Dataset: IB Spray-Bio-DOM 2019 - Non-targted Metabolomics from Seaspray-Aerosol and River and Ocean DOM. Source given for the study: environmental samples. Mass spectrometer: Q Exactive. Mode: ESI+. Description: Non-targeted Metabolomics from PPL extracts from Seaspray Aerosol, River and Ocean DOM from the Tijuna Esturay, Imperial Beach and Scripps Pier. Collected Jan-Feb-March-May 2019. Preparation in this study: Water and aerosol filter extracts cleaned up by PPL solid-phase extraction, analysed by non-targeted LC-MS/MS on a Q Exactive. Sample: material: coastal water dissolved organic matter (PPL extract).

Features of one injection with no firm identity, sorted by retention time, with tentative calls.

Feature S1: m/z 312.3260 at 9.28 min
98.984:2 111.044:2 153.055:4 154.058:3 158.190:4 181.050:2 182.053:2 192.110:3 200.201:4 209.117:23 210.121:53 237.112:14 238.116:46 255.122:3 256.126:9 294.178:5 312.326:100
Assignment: Tentative composition C20H42NO+. Some main peaks are unassigned, so the spectrum may be mixed.

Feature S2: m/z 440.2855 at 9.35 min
87.044:8[C4H7O2+] 89.060:3 103.039:4 117.055:13[C5H9O3+] 129.091:4 145.086:59[C7H13O3+] 171.138:100[C10H19O2+]
Assignment: Tentative composition C20H42NO9+. This scan alone may not settle the call. (p = 0.71)

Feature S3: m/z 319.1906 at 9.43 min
81.070:18[C6H9+] 95.086:20[C7H11+] 107.086:24[C8H11+] 109.101:22[C8H13+] 119.086:20[C9H11+] 121.101:20[C9H13+] 137.096:20[C9H13O+] 145.101:18[C11H13+] 157.101:23[C12H13+] 159.117:20[C12H15+] 171.117:26[C13H15+] 185.133:23[C14H17+] 199.112:33[C14H15O+] 213.128:31[C15H17O+] 217.123:21[C14H17O2+] 227.107:26 241.123:26[C16H17O2+ (loss of C3H10O2)] 255.175:28[C18H23O+ (loss of CH2O2 + H2O)] 259.133:28[C16H19O3+ (loss of C3H8O)] 259.169:17[C17H23O2+ (loss of C2H4O2)] 273.185:44[C18H25O2+ (loss of CH2O2)] 283.169:19[C19H23O2+ (loss of 2 H2O)] 287.128:77 287.164:32[C18H23O3+ (loss of CH4O)] 301.144:22 301.180:42[C19H25O3+ (loss of H2O)] 305.139:39 319.191:100[C19H27O4+ (precursor)]
Assignment: Ion formula C19H27O4+; adduct and structure open. (p = 1.00)
